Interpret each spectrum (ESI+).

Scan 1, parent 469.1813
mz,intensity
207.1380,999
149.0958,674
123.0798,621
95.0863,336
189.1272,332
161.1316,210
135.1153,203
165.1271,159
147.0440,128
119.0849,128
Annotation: Best ion formula, uncertain: C21H29N2O10+. This scan alone may not settle the call. tR 3.6 min.

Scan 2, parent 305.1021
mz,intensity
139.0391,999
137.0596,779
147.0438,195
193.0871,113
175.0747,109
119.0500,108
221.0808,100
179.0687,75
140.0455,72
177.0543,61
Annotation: Assigned ions: 139.0391 C7H7O3+, 137.0596 C8H9O2+. Tentatively Symplocosidin, COc1cc(C2Oc3cc(O)cc(O)c3CC2O)ccc1O (C16H16O6, [M+H]+). Class: Flavonoids. tR 3.5 min.
Ranked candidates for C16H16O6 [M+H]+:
Symplocosidin, COc1cc(C2Oc3cc(O)cc(O)c3CC2O)ccc1O (0.57)
4'-O-Methylcatechin, COc1ccc(C2Oc3cc(O)cc(O)c3CC2O)cc1O (0.10)
none of these (0.33)

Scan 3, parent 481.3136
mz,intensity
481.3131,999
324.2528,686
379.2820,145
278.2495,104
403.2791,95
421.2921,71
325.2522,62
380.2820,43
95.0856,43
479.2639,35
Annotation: Precursor loses C2H4O2 to 421.2921. Tentatively the lipid LPC 15:1 (C23H46NO7P, [M+H]+). The selected precursor is its M+1 isotope peak. tR 6.2 min.

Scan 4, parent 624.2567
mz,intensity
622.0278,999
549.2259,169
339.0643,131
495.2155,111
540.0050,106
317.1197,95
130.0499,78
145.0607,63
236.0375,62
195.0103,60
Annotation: Precursor loses C2H5NO2 to 549.2259, C5H7NO3 to 495.2155. No confident formula. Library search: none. tR 5.3 min.

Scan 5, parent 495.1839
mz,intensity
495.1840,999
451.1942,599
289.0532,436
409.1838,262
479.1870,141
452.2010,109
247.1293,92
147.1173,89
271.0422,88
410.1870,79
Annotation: Precursor loses CO2 to 451.1942, C3H2O3 to 409.1838. Fragment formulas: 451.1942 C21H32NaO9+, 247.1293 C13H20NaO3+, 147.1173 C11H15+. Likely formula C22H32O11 ([M+Na]+, ion C22H32NaO11+). tR 3.6 min.

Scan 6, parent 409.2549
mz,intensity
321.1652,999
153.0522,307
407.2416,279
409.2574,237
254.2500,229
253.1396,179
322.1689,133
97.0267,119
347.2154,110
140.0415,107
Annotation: Best ion formula, uncertain: C21H38NaO6+. This ion alone may not settle the call. tR 6.1 min.

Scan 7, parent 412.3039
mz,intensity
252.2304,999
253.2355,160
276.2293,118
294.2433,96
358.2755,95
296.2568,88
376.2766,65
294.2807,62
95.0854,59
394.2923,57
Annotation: Peaks explained: 294.2433 C18H32NO2+, 252.2304 C16H30NO+. Best ion formula, uncertain: C23H42NO5+. tR 5.8 min.

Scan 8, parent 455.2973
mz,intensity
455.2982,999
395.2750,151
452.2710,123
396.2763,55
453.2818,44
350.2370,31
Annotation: Precursor loses C2H4O2 to 395.2750. Best ion formula, uncertain: C23H44NaO7+. tR 5.2 min.

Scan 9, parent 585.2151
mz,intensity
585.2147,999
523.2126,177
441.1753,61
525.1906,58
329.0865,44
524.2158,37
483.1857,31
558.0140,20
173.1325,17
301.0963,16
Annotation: Precursor loses C2H4O2 to 525.1906. Candidate ion formulas, none certain: C25H38NaO14+ (94% of fragment height). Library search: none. tR 3.6 min.

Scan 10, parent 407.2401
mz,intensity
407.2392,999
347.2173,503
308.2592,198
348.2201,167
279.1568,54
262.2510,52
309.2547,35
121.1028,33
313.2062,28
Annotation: Precursor loses C2H4O2 to 347.2173. Best ion formula, uncertain: C21H36NaO6+. This ion alone may not settle the call. tR 6.2 min.

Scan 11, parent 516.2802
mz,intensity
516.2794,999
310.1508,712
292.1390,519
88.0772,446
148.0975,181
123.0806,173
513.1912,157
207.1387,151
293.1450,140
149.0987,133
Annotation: Fragments with one fitting formula: 88.0772 C4H10NO+. Candidate ion formulas, none certain: C25H42NO10+ (77% of fragment height). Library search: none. tR 3.1 min.

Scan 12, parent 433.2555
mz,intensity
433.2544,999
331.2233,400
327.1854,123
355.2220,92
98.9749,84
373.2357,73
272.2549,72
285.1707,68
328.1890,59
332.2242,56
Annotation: Precursor loses C2H4O2 to 373.2357. Likely formula C23H38O6 ([M+Na]+, ion C23H38NaO6+). This scan alone may not settle the call. tR 6.1 min.

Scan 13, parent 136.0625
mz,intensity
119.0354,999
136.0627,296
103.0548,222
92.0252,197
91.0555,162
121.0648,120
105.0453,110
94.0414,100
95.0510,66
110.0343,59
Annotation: Precursor loses NH3 to 119.0354. The ion is C5H6N5+. This scan alone may not settle the call. tR 0.3 min.

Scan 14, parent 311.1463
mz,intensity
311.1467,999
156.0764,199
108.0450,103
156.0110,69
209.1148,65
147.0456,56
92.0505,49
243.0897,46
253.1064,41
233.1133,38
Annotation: Best ion formula, uncertain: C16H23O6+. This scan alone may not settle the call. tR 4.4 min.

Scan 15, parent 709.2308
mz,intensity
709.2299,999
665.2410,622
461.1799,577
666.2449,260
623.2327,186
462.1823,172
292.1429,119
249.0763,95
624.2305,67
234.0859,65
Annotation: Precursor loses CO2 to 665.2410, C3H2O3 to 623.2327. Likely formula C31H42O17 ([M+Na]+, ion C31H42NaO17+). tR 3.8 min.
Ranked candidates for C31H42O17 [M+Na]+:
COc1cc(CCCO)cc(OC)c1OC(CO)C(O)c1cc(OC)c(OC2OC(COC(=O)CC(=O)O)C(O)C(O)C2O)c(OC)c1 (in silico) (0.10)
none of these (0.90)

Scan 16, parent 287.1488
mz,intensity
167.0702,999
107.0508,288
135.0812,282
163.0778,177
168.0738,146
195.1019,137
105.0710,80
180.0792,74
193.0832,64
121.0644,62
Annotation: Assigned ions: 195.1019 C11H15O3+, 167.0702 C9H11O3+, 135.0812 C9H11O+, 107.0508 C7H7O+. Tentatively COc1cc(CCCO)cc(OC)c1OC(CO)CO (C14H22O6, [M+H]+). Class: Benzene and substituted derivatives. tR 3.3 min.
Ranked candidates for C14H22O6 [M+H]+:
COc1cc(CCCO)cc(OC)c1OC(CO)CO (0.65)
none of these (0.35)

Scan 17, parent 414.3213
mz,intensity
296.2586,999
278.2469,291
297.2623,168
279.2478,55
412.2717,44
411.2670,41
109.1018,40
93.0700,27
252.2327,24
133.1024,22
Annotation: Fragments: 296.2586 C18H34NO2+, 278.2469 C18H32NO+, 109.1018 C8H13+. Best ion formula, uncertain: C23H44NO5+. tR 5.7 min.

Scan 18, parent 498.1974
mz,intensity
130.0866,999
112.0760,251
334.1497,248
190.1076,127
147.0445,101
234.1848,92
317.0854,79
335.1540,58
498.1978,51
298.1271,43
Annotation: Fragments: 334.1497 C14H24NO8+, 190.1076 C8H16NO4+, 130.0866 C6H12NO2+, 112.0760 C6H10NO+. Likely formula C23H31NO11 ([M+H]+, ion C23H32NO11+). tR 3.2 min.

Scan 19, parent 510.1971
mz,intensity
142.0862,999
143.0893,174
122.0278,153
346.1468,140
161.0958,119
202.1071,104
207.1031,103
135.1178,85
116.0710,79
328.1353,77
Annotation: Best ion formula, uncertain: C24H32NO11+. This ion alone may not settle the call. tR 3.3 min.

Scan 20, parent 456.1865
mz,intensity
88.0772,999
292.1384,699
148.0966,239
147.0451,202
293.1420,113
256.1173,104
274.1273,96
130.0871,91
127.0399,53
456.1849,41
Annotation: Fragments with one fitting formula: 148.0966 C6H14NO3+, 88.0772 C4H10NO+. Candidate ion formulas, none certain: C21H30NO10+ (84% of fragment height). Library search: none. tR 2.8 min.

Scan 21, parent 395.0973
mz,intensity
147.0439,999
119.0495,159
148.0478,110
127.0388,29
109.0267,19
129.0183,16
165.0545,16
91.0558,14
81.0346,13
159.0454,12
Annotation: Main product ions: 147.0439 C9H7O2+, 119.0495 C8H7O+. Best ion formula, uncertain: C18H19O10+. tR 3.5 min.

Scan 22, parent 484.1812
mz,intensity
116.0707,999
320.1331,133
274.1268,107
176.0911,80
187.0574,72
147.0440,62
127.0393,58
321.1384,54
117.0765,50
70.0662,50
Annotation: Assigned ions: 320.1331 C13H22NO8+, 274.1268 C12H20NO6+, 176.0911 C7H14NO4+, 147.0440 C9H7O2+, 127.0393 C6H7O3+, 116.0707 C5H10NO2+. Best ion formula, uncertain: C22H30NO11+. tR 3.1 min.

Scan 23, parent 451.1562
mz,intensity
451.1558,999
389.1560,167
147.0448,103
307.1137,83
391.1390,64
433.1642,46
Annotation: Precursor loses C2H4O2 to 391.1390. Main product ions: 389.1560 C19H26NaO7+, 307.1137 C14H20NaO6+, 147.0448 C9H7O2+. Best ion formula, uncertain: C20H28NaO10+. tR 4.1 min.

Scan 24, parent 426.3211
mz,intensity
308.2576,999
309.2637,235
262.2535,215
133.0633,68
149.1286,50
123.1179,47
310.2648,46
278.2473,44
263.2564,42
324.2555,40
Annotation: Best ion formula, uncertain: C24H44NO5+. This scan alone may not settle the call. tR 6.0 min.

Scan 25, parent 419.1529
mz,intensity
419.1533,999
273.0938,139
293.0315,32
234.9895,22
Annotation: Precursor loses C6H10O4 to 273.0938. Best ion formula, uncertain: C17H24N4NaO7+. This ion alone may not settle the call. tR 0.5 min.

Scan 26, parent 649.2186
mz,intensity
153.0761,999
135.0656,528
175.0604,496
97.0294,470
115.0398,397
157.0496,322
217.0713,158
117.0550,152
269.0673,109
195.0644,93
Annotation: Peaks explained: 175.0604 C7H11O5+, 157.0496 C7H9O4+, 153.0761 C5H13O5+, 135.0656 C5H11O4+, 115.0398 C5H7O3+, 97.0294 C5H5O2+. Likely formula C24H40O20 ([M+H]+, ion C24H41O20+). Class: Organooxygen compounds. tR 0.4 min.

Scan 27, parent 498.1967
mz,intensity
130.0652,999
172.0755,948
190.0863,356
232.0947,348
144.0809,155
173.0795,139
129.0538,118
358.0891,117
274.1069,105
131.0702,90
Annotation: Candidate ion formulas, none certain: C23H32NO11+ (100% of fragment height). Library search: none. tR 3.8 min.

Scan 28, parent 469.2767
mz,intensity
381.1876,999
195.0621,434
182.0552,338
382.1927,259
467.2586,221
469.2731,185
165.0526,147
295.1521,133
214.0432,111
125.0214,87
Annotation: Candidate ion formulas, none certain: C23H42NaO8+ (93% of fragment height). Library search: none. tR 5.6 min.

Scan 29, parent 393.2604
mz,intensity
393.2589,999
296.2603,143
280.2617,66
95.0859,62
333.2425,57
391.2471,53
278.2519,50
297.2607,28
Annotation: Precursor loses C2H4O2 to 333.2425. Fragments with one fitting formula: 95.0859 C7H11+. No confident formula. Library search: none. tR 6.0 min.

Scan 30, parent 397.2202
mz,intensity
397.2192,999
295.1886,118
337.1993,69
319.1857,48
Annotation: Precursor loses C2H4O2 to 337.1993. Best ion formula, uncertain: C19H34NaO7+. This scan alone may not settle the call. tR 5.0 min.

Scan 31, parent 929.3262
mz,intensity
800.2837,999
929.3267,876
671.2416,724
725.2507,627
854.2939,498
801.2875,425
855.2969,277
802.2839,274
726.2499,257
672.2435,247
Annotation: Precursor loses C2H5NO2 to 854.2939, C5H7NO3 to 800.2837, C8H13NO5 to 726.2499. No confident formula. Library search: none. tR 4.7 min.

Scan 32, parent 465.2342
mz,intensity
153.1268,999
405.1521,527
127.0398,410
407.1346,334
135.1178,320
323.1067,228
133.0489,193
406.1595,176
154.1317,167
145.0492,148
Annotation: Best ion formula, uncertain: C21H37O11+. This scan alone may not settle the call. tR 3.4 min.

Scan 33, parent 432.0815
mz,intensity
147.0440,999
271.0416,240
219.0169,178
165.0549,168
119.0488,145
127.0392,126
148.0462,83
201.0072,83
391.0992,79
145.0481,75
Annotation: Candidate ion formulas, none certain: C15H19N3O10P+ (96% of fragment height). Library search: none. tR 3.5 min.

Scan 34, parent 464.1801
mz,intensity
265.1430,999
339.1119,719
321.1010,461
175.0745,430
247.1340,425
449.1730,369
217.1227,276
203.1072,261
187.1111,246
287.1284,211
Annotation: Candidate ion formulas, none certain: C25H26N3O6+ (93% of fragment height). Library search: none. tR 1.8 min.

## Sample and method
Source given for the study: food metagenome
Instrument: maXis
Extract: ethanol-water
Method: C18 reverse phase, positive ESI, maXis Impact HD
Material: food
Data set: GFOP - Food - Plate1-26;28
